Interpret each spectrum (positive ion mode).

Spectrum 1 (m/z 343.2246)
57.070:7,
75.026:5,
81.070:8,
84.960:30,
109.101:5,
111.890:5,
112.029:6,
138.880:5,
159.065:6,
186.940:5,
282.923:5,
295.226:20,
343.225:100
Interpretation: Composition C20H32NaO3+; not identified further. This ion alone may not settle the call. Elutes at 417 s.

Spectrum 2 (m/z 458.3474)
57.070:25 <C4H9+>,
71.086:52 <C5H11+>,
85.101:40 <C6H13+>,
89.060:100,
93.070:6 <C7H9+>,
121.065:85 <C8H9O+>,
130.086:4,
133.086:72,
147.080:11 <C10H11O+>,
165.091:52 <C10H13O2+>,
177.112:9,
209.117:19 <C12H17O3+>,
227.128:4 <C12H19O4+>,
247.206:14 <C17H27O+>,
271.155:4,
291.231:16,
315.180:87 <C16H27O6+ (C9H21N lost)>,
316.184:3,
441.317:14
Interpretation: [M+NH4]+ of C25H44O6; a weak lead is CCCCCCCCCc1ccc(OCCOCCOCCOCCOCCO)cc1 or something close to it. Likely class: Benzene and substituted derivatives. Confidence 0.51. Elutes at 418 s.
Chance of each structure for C25H44O6 [M+NH4]+: CCCCCCC(C)(C)c1ccc(OCCOCCOCCOCCOCCO)cc1, p=0.28; CCCCCCCCCc1ccc(OCCOCCOCCOCCOCCO)cc1, p=0.14; none of these, p=0.58

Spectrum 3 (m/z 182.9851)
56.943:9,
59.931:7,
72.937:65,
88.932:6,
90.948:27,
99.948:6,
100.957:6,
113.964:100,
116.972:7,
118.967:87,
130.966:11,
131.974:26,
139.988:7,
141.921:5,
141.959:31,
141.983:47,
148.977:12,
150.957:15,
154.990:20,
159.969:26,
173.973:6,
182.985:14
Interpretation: Likely inorganic or metal-containing ion. Confidence 0.80. Elutes at 418 s.

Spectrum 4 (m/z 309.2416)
67.055:7 <C5H7+>,
69.070:4 <C5H9+>,
81.070:12 <C6H9+>,
83.086:5 <C6H11+>,
93.070:5 <C7H9+>,
95.086:12 <C7H11+>,
107.086:5 <C8H11+>,
109.101:8 <C8H13+>,
121.101:5 <C9H13+ (C10H20O3 lost)>,
123.117:5 <C9H15+ (C10H18O3 lost)>,
133.101:5 <C10H13+ (C9H20O3 lost)>,
135.117:4 <C10H15+ (C9H18O3 lost)>,
147.117:5 <C11H15+ (C8H18O3 lost)>,
151.111:5 <C10H15O+ (C9H18O2 lost)>,
165.128:6 <C11H17O+ (C8H16O2 lost)>,
231.211:5 <C17H27+ (C2H6O3 lost)>,
249.221:8 <C17H29O+ (C2H4O2 lost)>,
276.204:8,
277.216:100 <C18H29O2+ (CH4O lost)>,
278.219:9,
295.227:6 <C18H31O3+ (CH2 lost)>,
309.242:11 <C19H33O3+ precursor>
Interpretation: Probably FA 18:3;O methyl ester, C19H32O3, as [M+H]+. Confidence 0.72. Elutes at 419 s.

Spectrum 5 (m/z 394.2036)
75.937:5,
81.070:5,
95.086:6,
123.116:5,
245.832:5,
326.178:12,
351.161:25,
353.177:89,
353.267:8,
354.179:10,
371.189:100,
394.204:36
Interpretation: Small ions: 123.116 C9H15+, 95.086 C7H11+. Elutes at 420 s.

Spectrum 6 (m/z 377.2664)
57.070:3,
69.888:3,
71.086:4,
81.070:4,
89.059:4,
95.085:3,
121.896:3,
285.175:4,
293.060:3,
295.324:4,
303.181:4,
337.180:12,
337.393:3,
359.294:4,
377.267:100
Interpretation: Small ions: 95.085 C7H11+, 89.059 C4H9O2+, 81.070 C6H9+, 71.086 C5H11+, 57.070 C4H9+. Possible markers: 89.059 (polyethylene glycol unit). Elutes at 421 s.

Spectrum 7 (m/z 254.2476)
55.055:20 <C4H7+ (C12H25NO lost)>,
57.070:32 <C4H9+ (C12H23NO lost)>,
69.070:59 <C5H9+ (C11H23NO lost)>,
71.086:19 <C5H11+ (C11H21NO lost)>,
81.070:31 <C6H9+ (C10H23NO lost)>,
83.086:74 <C6H11+ (C10H21NO lost)>,
95.086:31 <C7H11+ (C9H21NO lost)>,
97.065:18 <C6H9O+ (C10H23N lost)>,
97.101:54 <C7H13+ (C9H19NO lost)>,
100.076:22 <C5H10NO+ (C11H22 lost)>,
107.085:17 <C8H11+ (C8H21NO lost)>,
109.101:22 <C8H13+ (C8H19NO lost)>,
111.080:18 <C7H11O+ (C9H21N lost)>,
111.117:18 <C8H15+ (C8H17NO lost)>,
114.091:22 <C6H12NO+ (C10H20 lost)>,
121.101:25 <C9H13+ (C7H19NO lost)>,
123.117:16 <C9H15+ (C7H17NO lost)>,
135.117:33 <C10H15+ (C6H17NO lost)>,
149.133:25,
219.211:50 <C16H27+ (H2O + NH3 lost)>,
237.221:36 <C16H29O+ (NH3 lost)>,
254.248:100 <C16H32NO+ precursor>
Interpretation: Ion C16H32NO+, likely [M+H]+ of C16H31NO; structure open. Likely class: Fatty Acyls. Confidence 0.75. Elutes at 422 s.

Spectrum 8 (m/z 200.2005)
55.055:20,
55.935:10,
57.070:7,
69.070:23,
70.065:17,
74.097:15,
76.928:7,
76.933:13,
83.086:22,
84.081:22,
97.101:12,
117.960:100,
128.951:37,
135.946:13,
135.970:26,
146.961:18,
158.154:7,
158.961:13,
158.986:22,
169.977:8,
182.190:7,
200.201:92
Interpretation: Best ion formula, uncertain: C12H26NO+. Much of the strong signal is not assigned to this ion. Elutes at 424 s.

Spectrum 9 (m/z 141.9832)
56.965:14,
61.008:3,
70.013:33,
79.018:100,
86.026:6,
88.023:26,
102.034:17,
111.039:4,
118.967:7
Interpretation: Small ions: 79.018 C5H3O+. Elutes at 425 s.

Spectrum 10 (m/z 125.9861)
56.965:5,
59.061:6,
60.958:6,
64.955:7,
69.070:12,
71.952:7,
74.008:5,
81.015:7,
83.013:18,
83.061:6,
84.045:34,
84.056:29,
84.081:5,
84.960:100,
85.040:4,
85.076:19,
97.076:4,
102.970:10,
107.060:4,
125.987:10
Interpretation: No annotation. Elutes at 426 s.

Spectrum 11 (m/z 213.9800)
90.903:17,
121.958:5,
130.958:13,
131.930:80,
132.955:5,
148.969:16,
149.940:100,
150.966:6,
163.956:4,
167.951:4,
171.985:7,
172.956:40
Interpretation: Likely inorganic or metal-containing ion. Confidence 0.80. Elutes at 426 s.

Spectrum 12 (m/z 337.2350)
67.055:4,
69.070:4,
81.070:4 <C6H9+>,
93.070:4 <C7H9+>,
95.085:10 <C7H11+>,
109.101:3,
123.042:100 <C5H8NaO2+>,
124.045:3,
125.021:47 <C4H6NaO3+>,
249.182:18 <C14H26NaO2+ (C4H8O2 lost)>,
297.182:12,
319.224:8 <C18H32NaO3+ (H2O lost)>,
319.262:11
Interpretation: Best ion formula, uncertain: C18H34NaO4+. This ion alone may not settle the call. Confidence 0.84. Elutes at 426 s.

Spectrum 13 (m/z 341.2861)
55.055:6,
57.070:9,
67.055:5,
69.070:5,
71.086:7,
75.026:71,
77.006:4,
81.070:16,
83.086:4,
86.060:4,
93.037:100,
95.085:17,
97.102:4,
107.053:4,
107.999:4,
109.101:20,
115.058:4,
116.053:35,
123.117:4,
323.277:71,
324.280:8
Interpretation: Losses from the precursor: H2O to 323.277. Small ions: 109.101 C8H13+, 95.085 C7H11+, 81.070 C6H9+, 71.086 C5H11+, 69.070 C5H9+, 57.070 C4H9+, 55.055 C4H7+. Formula candidates: C21H41OS+, score 0.13. Elutes at 426 s.

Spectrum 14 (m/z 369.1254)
57.070:4,
95.085:7 <C7H11+>,
109.101:3,
233.036:7 <C12H10O3P+ (C9H12O lost)>,
327.078:100 <C18H16O4P+ (C3H6 lost)>,
328.080:13,
351.288:14,
369.125:4 <C21H22O4P+ precursor>
Interpretation: [M+H]+ of C21H21O4P; best candidate, uncertain: 2-Isopropylphenyl diphenyl phosphate, CC(C)c1ccccc1OP(=O)(Oc1ccccc1)Oc1ccccc1. Confidence 0.57. Elutes at 428 s.
Chance of each structure for C21H21O4P [M+H]+: 2-Isopropylphenyl diphenyl phosphate, CC(C)c1ccccc1OP(=O)(Oc1ccccc1)Oc1ccccc1, p=0.57; diphenyl (4-propan-2-ylphenyl) phosphate, CC(C)c1ccc(OP(=O)(Oc2ccccc2)Oc2ccccc2)cc1, p=0.06; diphenyl (3-propan-2-ylphenyl) phosphate, CC(C)c1cccc(OP(=O)(Oc2ccccc2)Oc2ccccc2)c1, p=0.03; none of these, p=0.34

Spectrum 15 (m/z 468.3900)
57.070:23 <C4H9+>,
71.086:23 <C5H11+>,
71.926:4,
80.948:6,
85.101:26 <C6H13+>,
89.060:100,
93.874:3,
104.970:4,
133.086:49,
177.112:19,
257.247:6,
283.174:5,
343.224:4,
397.870:4,
408.209:4,
451.361:5
Interpretation: [M+NH4]+ of C24H50O7; a weak lead is Hexaethylene glycol monododecyl ether, CCCCCCCCCCCCOCCOCCOCCOCCOCCOCCO or something close to it. Confidence 0.55. Elutes at 429 s.
Chance of each structure for C24H50O7 [M+NH4]+: Hexaethylene glycol monododecyl ether, CCCCCCCCCCCCOCCOCCOCCOCCOCCOCCO, p=0.55; none of these, p=0.45

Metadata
Organism or sample type: Mus musculus
Instrument: Q Exactive
Strain: C57BL/6N
Extract: methanol-water (4:1)
Treatment: sleep deprivation
Material: serum
Method: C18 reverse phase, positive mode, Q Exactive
Dataset: ONR Primary - plasma
Keywords: sleep, GNPS, plasma, metabolomics
